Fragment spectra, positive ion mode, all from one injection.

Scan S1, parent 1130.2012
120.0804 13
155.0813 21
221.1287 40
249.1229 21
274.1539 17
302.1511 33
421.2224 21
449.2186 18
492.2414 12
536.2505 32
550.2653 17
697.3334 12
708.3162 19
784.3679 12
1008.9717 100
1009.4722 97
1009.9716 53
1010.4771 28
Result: By mass alone: 155.0813 C7H11N2O2+, 120.0804 C8H10N+. Eluted at 5.1 min.

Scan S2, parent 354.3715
284.2939 33 C18H38NO+
285.2973 7
312.3262 6 C20H42NO+
354.3735 100 precursor
Result: C23H48NO+; most likely C23H47NO as [M+H]+. No structure assigned. Confidence 0.98. Eluted at 10.0 min.
Ranked candidates for C23H47NO [M+H]+: amylamine-C18:0, CCCCCCCCCCCCCCCCCC(=O)NCCCCC: 30%; N-(3-methylbutyl)octadecanamide, CCCCCCCCCCCCCCCCCC(=O)NCCC(C)C: 14%; CCCCCNC(=O)CCCCCCCCCCCCCCC(C)C (in silico): 5%; CCCCCCCCCCCCCCCCCC(=O)NCC(C)CC (in silico): 4%; something else: 47%

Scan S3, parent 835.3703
198.1251 6
226.1185 31 C10H16N3O3+
260.1089 5
261.0896 6
278.1155 11
312.1556 9
330.1649 23 C14H24N3O6+
331.1702 3
357.1593 3
358.1485 8
375.1706 100
376.1727 25
377.1656 4
385.2079 6
506.2119 7
558.2578 4
686.3174 3
835.3705 22 precursor
Result: Best ion formula, uncertain: C34H59N8O12S2+. Confidence 0.57. Eluted at 3.8 min.

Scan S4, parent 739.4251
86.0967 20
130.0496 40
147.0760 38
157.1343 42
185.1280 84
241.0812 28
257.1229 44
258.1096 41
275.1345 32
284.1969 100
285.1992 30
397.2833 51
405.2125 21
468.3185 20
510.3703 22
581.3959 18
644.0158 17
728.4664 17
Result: By mass alone: 147.0760 C5H11N2O3+, 130.0496 C5H8NO3+, 86.0967 C5H12N+. Commonly read as 86.0967 (leucine or isoleucine immonium), though other structures fit. Eluted at 5.2 min.

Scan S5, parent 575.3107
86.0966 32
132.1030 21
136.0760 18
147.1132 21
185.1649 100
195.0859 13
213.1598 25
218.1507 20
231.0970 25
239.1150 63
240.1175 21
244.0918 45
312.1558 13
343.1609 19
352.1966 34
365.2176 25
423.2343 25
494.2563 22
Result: By mass alone: 147.1132 C6H15N2O2+, 136.0760 C8H10NO+, 86.0966 C5H12N+. Commonly read as 136.0760 (tyrosine immonium), 86.0966 (leucine or isoleucine immonium), though other structures fit. Eluted at 3.8 min.

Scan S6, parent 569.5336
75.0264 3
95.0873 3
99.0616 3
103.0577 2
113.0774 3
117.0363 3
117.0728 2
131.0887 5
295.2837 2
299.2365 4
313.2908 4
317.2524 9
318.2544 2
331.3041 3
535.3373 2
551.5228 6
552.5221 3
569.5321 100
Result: Neutral losses: H2O to 551.5228. Eluted at 8.9 min.

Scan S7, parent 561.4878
83.0850 23 C6H11+
95.0855 37 C7H11+
97.1009 32 C7H13+
109.1016 31 C8H13+
111.1175 31 C8H15+
119.0868 24
123.1167 22 C9H15+
133.1012 40 C10H13+
137.1325 24 C10H17+
147.1148 37
149.1312 26
151.1116 35 C10H15O+
151.1487 27 C11H19+
161.1304 28
245.2251 62 C18H29+
263.2380 70
559.4000 100
561.4869 62 precursor
Result: Ion formula C36H65O4+; adduct and structure open. Confidence 1.00. Eluted at 8.5 min.

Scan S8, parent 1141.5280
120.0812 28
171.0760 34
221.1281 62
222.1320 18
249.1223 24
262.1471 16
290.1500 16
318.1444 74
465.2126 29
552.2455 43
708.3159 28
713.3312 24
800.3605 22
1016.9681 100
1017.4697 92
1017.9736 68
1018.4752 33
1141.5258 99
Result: By mass alone: 171.0760 C7H11N2O3+, 120.0812 C8H10N+. Commonly read as 120.0812 (phenylalanine immonium), though other structures fit. Eluted at 5.0 min.

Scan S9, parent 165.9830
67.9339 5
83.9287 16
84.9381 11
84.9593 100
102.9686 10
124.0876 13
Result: Likely inorganic or metal-containing ion. Confidence 0.80. Eluted at 13.4 min.

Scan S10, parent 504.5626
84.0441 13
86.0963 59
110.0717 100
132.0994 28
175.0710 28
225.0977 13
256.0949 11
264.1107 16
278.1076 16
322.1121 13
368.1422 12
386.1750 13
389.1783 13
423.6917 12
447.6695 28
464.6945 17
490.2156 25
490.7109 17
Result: By mass alone: 86.0963 C5H12N+, 84.0441 C4H6NO+. Commonly read as 86.0963 (leucine or isoleucine immonium), though other structures fit. Eluted at 4.7 min.

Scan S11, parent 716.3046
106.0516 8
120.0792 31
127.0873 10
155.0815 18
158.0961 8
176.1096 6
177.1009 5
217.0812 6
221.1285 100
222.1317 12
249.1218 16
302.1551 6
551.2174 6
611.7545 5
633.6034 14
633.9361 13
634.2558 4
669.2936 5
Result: By mass alone: 158.0961 C11H12N+, 155.0815 C7H11N2O2+. Eluted at 5.2 min.

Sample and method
Organism: Homo sapiens
Acquired on: maXis
Extract: ethanol-water (9:1)
Method: C18 reverse phase, positive ESI, Bruker maXis Impact HD
Clinical group: healthy
Material: blood plasma
Title: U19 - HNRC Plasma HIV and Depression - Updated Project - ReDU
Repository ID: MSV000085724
